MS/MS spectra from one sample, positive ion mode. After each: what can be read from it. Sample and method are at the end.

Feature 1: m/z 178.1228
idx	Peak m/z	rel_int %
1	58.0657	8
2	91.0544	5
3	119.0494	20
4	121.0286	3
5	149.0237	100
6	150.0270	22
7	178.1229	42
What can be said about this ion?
Tentative composition C11H16NO+. This scan alone may not settle the call. Some main peaks are unassigned, so the spectrum may be mixed. Retention time: 4.4 min.

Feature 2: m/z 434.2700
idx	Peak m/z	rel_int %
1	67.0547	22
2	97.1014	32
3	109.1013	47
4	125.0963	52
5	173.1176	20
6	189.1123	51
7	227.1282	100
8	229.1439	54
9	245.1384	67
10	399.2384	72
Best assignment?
Small ions: 109.1013 C8H13+, 97.1014 C7H13+, 67.0547 C5H7+. Formula: undetermined. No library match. Retention time: 4.3 min.

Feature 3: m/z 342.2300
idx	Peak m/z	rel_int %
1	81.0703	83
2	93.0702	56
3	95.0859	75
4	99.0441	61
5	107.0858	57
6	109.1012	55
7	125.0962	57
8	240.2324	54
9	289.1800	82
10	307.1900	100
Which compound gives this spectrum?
Tentative composition C18H32NO5+. Another ion of the same compound would help confirm this. Estimated probability 0.58. Retention time: 4.3 min.
Fragment ions: 81.0703 C6H9+ | 93.0702 C7H9+ | 95.0859 C7H11+ | 99.0441 C5H7O2+ | 107.0858 C8H11+ | 109.1012 C8H13+ | 240.2324 C15H30NO+ (C3H2O4 lost) | 289.1800 C18H25O3+ (2 H2O + NH3 lost) | 307.1900 C18H27O4+ (H2O + NH3 lost)

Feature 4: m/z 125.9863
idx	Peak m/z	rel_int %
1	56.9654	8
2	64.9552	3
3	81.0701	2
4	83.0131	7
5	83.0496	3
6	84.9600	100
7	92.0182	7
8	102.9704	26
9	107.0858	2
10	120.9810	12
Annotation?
Reads as calcium adduct ion (CaC3H4NO2+). Estimated probability 0.65. Retention time: 4.3 min.

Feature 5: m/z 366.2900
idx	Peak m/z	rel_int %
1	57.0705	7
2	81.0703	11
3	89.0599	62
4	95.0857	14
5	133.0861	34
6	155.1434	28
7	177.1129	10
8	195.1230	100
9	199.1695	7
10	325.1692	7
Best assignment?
Small ions: 95.0857 C7H11+, 89.0599 C4H9O2+, 81.0703 C6H9+, 57.0705 C4H9+. Formula: undetermined. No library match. Retention time: 4.4 min.

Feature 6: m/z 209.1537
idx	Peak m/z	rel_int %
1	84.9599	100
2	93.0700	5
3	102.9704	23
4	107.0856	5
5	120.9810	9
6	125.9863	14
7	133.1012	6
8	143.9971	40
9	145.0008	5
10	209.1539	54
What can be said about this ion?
The ion is C13H21O2+. This scan alone may not settle the call. Some main peaks are unassigned, so the spectrum may be mixed. Retention time: 4.5 min.

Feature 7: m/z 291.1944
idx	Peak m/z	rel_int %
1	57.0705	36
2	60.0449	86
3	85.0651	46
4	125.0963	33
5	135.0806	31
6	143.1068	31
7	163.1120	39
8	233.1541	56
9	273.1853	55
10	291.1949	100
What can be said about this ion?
The ion is C18H27O3+. Estimated probability 0.99. Retention time: 4.4 min.
Fragment ions: 57.0705 C4H9+ | 85.0651 C5H9O+ | 135.0806 C9H11O+ (C9H16O2 lost) | 143.1068 C8H15O2+ (C10H12O lost) | 163.1120 C11H15O+ (C7H12O2 lost) | 233.1541 C15H21O2+ (C3H6O lost) | 273.1853 C18H25O2+ (H2O lost) | 291.1949 C18H27O3+ precursor

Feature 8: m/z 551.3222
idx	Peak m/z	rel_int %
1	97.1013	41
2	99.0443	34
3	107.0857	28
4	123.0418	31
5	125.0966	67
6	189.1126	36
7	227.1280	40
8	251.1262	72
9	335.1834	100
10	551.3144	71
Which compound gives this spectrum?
Small ions: 107.0857 C8H11+, 97.1013 C7H13+. Formula: undetermined. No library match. Retention time: 4.3 min.

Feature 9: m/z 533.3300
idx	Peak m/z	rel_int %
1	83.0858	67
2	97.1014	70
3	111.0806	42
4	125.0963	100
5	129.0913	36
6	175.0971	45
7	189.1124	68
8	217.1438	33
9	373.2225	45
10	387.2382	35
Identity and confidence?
Tentative composition C27H49O10+. Retention time: 4.5 min.
Fragment ions: 83.0858 C6H11+ | 97.1014 C7H13+ | 111.0806 C7H11O+ | 129.0913 C7H13O2+ | 175.0971 C8H15O4+ | 189.1124 C9H17O4+ | 217.1438 C11H21O4+ | 373.2225 C19H33O7+ (C8H16O3 lost) | 387.2382 C20H35O7+ (C7H14O3 lost)

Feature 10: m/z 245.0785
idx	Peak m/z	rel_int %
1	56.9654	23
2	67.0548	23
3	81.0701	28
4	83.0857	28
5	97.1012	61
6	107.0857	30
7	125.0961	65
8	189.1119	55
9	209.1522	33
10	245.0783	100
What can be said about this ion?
Tentative composition C12H14NaO4+. This scan alone may not settle the call. Estimated probability 0.84. Retention time: 4.4 min.
Fragment ions: 67.0548 C5H7+ (C7H7NaO4 lost) | 81.0701 C6H9+ (C6H5NaO4 lost) | 83.0857 C6H11+ (C6H3NaO4 lost) | 107.0857 C8H11+ (C4H3NaO4 lost) | 245.0783 C12H14NaO4+ precursor

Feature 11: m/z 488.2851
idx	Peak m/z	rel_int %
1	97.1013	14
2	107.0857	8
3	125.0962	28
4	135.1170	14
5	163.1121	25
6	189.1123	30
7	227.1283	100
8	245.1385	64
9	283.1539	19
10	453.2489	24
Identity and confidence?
C24H42NO9+; most likely C24H38O9 as [M+NH4]+. No structure assigned. Another ion of the same compound would help confirm this. Estimated probability 0.74. Retention time: 4.4 min.
Fragment ions: 97.1013 C7H13+ | 107.0857 C8H11+ | 135.1170 C10H15+ | 163.1121 C11H15O+ | 189.1123 C9H17O4+ | 227.1283 C12H19O4+ | 245.1385 C12H21O5+ | 283.1539 C15H23O5+ | 453.2489 C24H37O8+ (H2O + NH3 lost)

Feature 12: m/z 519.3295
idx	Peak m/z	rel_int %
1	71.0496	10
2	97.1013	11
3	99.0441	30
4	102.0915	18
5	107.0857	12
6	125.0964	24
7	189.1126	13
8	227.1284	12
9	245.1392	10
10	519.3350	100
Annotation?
Small ions: 107.0857 C8H11+, 97.1013 C7H13+, 71.0496 C4H7O+. Formula candidates: C25H47N2O9+ 0.08. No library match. Retention time: 4.3 min.

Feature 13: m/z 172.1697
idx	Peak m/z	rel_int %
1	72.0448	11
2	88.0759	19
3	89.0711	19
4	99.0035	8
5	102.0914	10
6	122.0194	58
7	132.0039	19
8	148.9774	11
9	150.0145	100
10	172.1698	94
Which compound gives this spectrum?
The ion is C10H22NO+. Some main peaks are unassigned, so the spectrum may be mixed. Retention time: 4.4 min.

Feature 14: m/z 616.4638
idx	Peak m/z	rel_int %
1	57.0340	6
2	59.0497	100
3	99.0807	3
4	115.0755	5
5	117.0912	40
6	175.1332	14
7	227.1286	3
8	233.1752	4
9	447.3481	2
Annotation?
Likely PPG (10), CC(O)COC(C)COC(C)COC(C)COC(C)COC(C)COC(C)COC(C)COC(C)COC(C)CO (C30H62O11, [M+NH4]+). Likely class: Organooxygen compounds. Estimated probability 0.81. Retention time: 4.4 min.
Possible structures for C30H62O11 [M+NH4]+ (probability): PPG (10), CC(O)COC(C)COC(C)COC(C)COC(C)COC(C)COC(C)COC(C)COC(C)COC(C)CO: 0.81 | CC(O)COC(C)COC(C)COC(C)COC(C)COCC(C)OCC(C)OCC(C)OCC(C)OCC(C)O: 0.06 | something else: 0.13
Fragment ions: 57.0340 C3H5O+ | 59.0497 C3H7O+ | 115.0755 C6H11O2+ | 117.0912 C6H13O2+ | 175.1332 C9H19O3+ | 233.1752 C12H25O4+

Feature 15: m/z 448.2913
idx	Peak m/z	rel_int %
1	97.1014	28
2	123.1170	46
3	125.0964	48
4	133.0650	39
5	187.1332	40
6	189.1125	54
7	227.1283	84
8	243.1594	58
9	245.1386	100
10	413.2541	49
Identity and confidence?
Tentative composition C22H42NO8+. Retention time: 4.3 min.
Fragment ions: 97.1014 C7H13+ | 123.1170 C9H15+ | 133.0650 C9H9O+ | 187.1332 C10H19O3+ | 189.1125 C9H17O4+ | 227.1283 C12H19O4+ | 243.1594 C13H23O4+ | 245.1386 C12H21O5+ | 413.2541 C22H37O7+ (H2O + NH3 lost)

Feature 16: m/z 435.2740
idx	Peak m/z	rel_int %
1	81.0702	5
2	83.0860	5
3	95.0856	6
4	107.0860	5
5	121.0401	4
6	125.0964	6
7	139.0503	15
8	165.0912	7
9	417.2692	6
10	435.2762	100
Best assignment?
The ion is C25H39O6+. This scan alone may not settle the call. Estimated probability 0.97. Retention time: 4.5 min.
Fragment ions: 81.0702 C6H9+ | 83.0860 C6H11+ | 95.0856 C7H11+ | 107.0860 C8H11+ | 165.0912 C10H13O2+ | 435.2762 C25H39O6+ precursor

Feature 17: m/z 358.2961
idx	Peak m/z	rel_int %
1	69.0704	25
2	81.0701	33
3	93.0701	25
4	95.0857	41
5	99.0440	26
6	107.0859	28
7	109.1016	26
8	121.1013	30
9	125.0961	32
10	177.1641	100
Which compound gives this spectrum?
C20H40NO4+; most likely C20H36O4 as [M+NH4]+. No structure assigned. Estimated probability 0.77. Retention time: 4.3 min.
Fragment ions: 69.0704 C5H9+ | 81.0701 C6H9+ | 93.0701 C7H9+ | 95.0857 C7H11+ | 99.0440 C5H7O2+ | 107.0859 C8H11+ | 109.1016 C8H13+ | 177.1641 C13H21+ (C7H19NO4 lost)

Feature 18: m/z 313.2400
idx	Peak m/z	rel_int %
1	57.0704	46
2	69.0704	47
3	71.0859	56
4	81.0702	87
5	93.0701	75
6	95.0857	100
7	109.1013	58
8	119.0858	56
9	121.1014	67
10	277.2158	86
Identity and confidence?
Small ions: 109.1013 C8H13+, 95.0857 C7H11+, 93.0701 C7H9+, 81.0702 C6H9+, 71.0859 C5H11+, 69.0704 C5H9+, 57.0704 C4H9+. Formula: undetermined. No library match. Retention time: 4.5 min.

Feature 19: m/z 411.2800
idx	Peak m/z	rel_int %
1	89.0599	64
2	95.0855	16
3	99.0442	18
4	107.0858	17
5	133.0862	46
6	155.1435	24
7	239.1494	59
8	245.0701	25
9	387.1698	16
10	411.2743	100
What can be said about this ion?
Small ions: 155.1435 C10H19O+, 107.0858 C8H11+, 95.0855 C7H11+, 89.0599 C4H9O2+. Formula: undetermined. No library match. Retention time: 4.4 min.

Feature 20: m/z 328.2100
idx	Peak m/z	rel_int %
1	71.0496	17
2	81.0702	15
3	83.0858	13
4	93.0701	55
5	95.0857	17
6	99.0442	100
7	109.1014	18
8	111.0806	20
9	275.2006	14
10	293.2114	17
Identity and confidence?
Tentative composition C17H30NO5+. This scan alone may not settle the call. Estimated probability 0.71. Retention time: 4.5 min.
Fragment ions: 71.0496 C4H7O+ | 81.0702 C6H9+ | 83.0858 C6H11+ | 93.0701 C7H9+ | 95.0857 C7H11+ | 99.0442 C5H7O2+ | 109.1014 C8H13+ | 111.0806 C7H11O+

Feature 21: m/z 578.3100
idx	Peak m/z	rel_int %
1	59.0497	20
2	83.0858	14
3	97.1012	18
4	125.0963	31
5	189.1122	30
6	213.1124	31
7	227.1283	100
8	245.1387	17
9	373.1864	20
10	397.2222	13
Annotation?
Small ions: 97.1012 C7H13+, 83.0858 C6H11+, 59.0497 C3H7O+. Formula candidates: C27H49NO10P+ 0.31. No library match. Retention time: 4.4 min.

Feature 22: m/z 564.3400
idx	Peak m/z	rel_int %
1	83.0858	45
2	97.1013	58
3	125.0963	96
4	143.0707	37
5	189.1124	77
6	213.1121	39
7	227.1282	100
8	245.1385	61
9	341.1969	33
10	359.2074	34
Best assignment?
Tentative composition C27H50NO11+. Retention time: 4.4 min.
Fragment ions: 83.0858 C6H11+ | 97.1013 C7H13+ | 143.0707 C7H11O3+ | 189.1124 C9H17O4+ | 213.1121 C11H17O4+ | 227.1282 C12H19O4+ | 245.1385 C12H21O5+ | 341.1969 C18H29O6+ | 359.2074 C18H31O7+

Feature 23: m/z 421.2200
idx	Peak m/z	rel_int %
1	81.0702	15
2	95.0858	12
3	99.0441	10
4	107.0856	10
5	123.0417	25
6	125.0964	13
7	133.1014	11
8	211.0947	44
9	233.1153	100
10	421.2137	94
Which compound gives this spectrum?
Small ions: 133.1014 C10H13+, 107.0856 C8H11+, 95.0858 C7H11+, 81.0702 C6H9+. Formula candidates: C21H34NaO7+ 0.15. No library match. Retention time: 4.3 min.

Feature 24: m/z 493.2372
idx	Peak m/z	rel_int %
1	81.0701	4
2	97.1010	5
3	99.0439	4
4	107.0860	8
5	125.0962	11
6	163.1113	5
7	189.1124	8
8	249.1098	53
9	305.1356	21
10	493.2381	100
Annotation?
C24H38NaO9+; most likely C24H38O9 as [M+Na]+. No structure assigned. Estimated probability 0.85. Retention time: 4.4 min.
Fragment ions: 81.0701 C6H9+ | 97.1010 C7H13+ | 99.0439 C5H7O2+ | 107.0860 C8H11+ | 163.1113 C11H15O+ | 189.1124 C9H17O4+ | 249.1098 C12H18NaO4+ | 305.1356 C15H22NaO5+ (C9H16O4 lost) | 493.2381 C24H38NaO9+ precursor

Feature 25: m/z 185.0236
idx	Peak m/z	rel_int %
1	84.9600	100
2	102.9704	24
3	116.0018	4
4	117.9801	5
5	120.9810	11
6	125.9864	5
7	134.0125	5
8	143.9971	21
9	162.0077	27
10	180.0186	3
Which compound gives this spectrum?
Reads as calcium adduct ion (CaC5H9N2O3+). Estimated probability 0.93. Retention time: 4.3 min.

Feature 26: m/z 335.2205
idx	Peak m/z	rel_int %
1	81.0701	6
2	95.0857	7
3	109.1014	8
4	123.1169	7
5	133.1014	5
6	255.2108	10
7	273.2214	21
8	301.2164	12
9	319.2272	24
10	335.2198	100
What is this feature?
Formula candidates: C20H31O4+ 0.86. If C20H31O4+: peaks explained: 273.2214 C19H29O+, 255.2108 C19H27+, 133.1014 C10H13+, 123.1169 C9H15+, 109.1014 C8H13+, 95.0857 C7H11+, 81.0701 C6H9+. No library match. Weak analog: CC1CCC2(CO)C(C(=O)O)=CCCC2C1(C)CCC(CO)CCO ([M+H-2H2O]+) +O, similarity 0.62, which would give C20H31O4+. Retention time: 4.4 min.

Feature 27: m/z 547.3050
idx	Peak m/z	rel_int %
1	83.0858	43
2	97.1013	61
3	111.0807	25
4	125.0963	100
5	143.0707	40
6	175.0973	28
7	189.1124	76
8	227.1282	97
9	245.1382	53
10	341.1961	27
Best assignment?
Small ions: 143.0707 C7H11O3+, 97.1013 C7H13+, 83.0858 C6H11+. Formula candidates: C26H47N2O8S+ 0.19. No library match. Retention time: 4.4 min.

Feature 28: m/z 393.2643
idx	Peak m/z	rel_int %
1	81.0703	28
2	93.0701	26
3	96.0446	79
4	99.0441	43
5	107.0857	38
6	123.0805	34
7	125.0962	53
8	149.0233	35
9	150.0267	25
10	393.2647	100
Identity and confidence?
Tentative composition C23H37O5+. Estimated probability 0.78. Retention time: 4.3 min.
Fragment ions: 81.0703 C6H9+ | 93.0701 C7H9+ | 99.0441 C5H7O2+ | 107.0857 C8H11+ | 123.0805 C8H11O+ | 149.0233 C8H5O3+ | 393.2647 C23H37O5+ precursor

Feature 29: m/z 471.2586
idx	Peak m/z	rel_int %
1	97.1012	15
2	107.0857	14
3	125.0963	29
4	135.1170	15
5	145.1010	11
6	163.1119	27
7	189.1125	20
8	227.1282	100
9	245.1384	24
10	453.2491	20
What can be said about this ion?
C24H39O9+; most likely C24H38O9 as [M+H]+. No structure assigned. Estimated probability 0.83. Retention time: 4.4 min.
Fragment ions: 97.1012 C7H13+ | 107.0857 C8H11+ | 135.1170 C10H15+ | 145.1010 C11H13+ | 163.1119 C11H15O+ | 189.1125 C9H17O4+ | 227.1282 C12H19O4+ | 245.1384 C12H21O5+ | 453.2491 C24H37O8+ (H2O lost)

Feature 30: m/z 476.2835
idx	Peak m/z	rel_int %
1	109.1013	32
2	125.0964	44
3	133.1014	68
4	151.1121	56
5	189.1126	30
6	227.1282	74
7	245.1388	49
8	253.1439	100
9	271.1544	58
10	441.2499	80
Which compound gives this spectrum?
C23H42NO9+; most likely C23H38O9 as [M+NH4]+. No structure assigned. This scan alone may not settle the call. Estimated probability 0.71. Retention time: 4.3 min.
Fragment ions: 109.1013 C8H13+ | 133.1014 C10H13+ | 151.1121 C10H15O+ | 189.1126 C9H17O4+ | 227.1282 C12H19O4+ | 245.1388 C12H21O5+ | 253.1439 C14H21O4+ | 271.1544 C14H23O5+ | 441.2499 C23H37O8+ (H2O + NH3 lost)

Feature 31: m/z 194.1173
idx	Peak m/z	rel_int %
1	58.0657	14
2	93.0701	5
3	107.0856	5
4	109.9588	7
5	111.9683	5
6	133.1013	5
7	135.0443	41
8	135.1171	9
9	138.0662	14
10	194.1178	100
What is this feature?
C11H16NO2+; most likely C11H15NO2 as [M+H]+. No structure assigned. Estimated probability 0.85. Retention time: 4.3 min.
Possible structures for C11H15NO2 [M+H]+ (probability): 3,4-Methylenedioxy-N-methylamphetamine (MDMA), CNC(C)Cc1ccc2c(c1)OCO2: 0.46 | 1,3-Benzodioxolylbutanamine, CCC(N)Cc1ccc2c(c1)OCO2: 0.12 | something else: 0.42
Fragment ions: 58.0657 C3H8N+ (C8H8O2 lost) | 93.0701 C7H9+ (C4H7NO2 lost) | 107.0856 C8H11+ (C3H5NO2 lost) | 133.1013 C10H13+ (CH3NO2 lost) | 135.0443 C8H7O2+ (C3H9N lost) | 135.1171 C10H15+ (CHNO2 lost) | 194.1178 C11H16NO2+ precursor

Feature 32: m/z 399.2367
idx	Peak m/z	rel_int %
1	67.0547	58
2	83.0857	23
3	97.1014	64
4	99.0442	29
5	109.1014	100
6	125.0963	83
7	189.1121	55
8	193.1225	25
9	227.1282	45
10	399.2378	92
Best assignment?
Tentative composition C21H35O7+. This scan alone may not settle the call. Estimated probability 0.68. Retention time: 4.3 min.
Fragment ions: 67.0547 C5H7+ | 83.0857 C6H11+ | 97.1014 C7H13+ | 99.0442 C5H7O2+ | 109.1014 C8H13+ | 189.1121 C9H17O4+ | 193.1225 C12H17O2+ | 227.1282 C12H19O4+ (C9H16O3 lost) | 399.2378 C21H35O7+ precursor

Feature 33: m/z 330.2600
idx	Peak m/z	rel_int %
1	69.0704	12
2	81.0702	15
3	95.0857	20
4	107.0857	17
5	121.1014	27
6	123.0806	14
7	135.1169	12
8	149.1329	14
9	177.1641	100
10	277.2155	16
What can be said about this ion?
Small ions: 107.0857 C8H11+, 95.0857 C7H11+, 81.0702 C6H9+, 69.0704 C5H9+. Formula: undetermined. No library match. Retention time: 4.3 min.

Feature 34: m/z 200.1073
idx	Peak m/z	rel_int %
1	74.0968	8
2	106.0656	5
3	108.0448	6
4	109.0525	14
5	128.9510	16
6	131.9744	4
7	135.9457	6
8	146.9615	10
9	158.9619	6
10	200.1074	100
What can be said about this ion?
C13H14NO+; most likely C13H13NO as [M+H]+. No structure assigned. Retention time: 4.3 min.

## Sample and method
Source: Homo sapiens
MS platform: Q Exactive
Sample: extract: ethanol-water (9:1); clinical group: healthy; material: nasal cavity; method: C18 positive ESI, Q Exactive
Title: Amerindians UrbanizationGradient
Tags: feces, urine, skin, urban
Accession: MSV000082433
